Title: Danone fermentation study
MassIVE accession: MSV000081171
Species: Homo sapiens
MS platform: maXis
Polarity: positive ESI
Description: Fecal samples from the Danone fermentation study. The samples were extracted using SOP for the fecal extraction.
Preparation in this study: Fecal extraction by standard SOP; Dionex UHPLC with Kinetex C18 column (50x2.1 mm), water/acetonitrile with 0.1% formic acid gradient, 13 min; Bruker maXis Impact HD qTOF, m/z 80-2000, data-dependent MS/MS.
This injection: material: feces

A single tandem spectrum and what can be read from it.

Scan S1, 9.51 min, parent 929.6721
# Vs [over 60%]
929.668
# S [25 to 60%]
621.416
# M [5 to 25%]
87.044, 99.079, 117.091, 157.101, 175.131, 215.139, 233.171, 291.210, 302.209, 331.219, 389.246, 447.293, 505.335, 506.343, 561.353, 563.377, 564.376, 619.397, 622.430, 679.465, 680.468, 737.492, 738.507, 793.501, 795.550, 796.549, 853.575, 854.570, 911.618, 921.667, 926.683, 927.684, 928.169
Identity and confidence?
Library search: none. No confident formula. Small ions: 157.101 C12H13+, 117.091 C6H13O2+, 87.044 C4H7O2+.
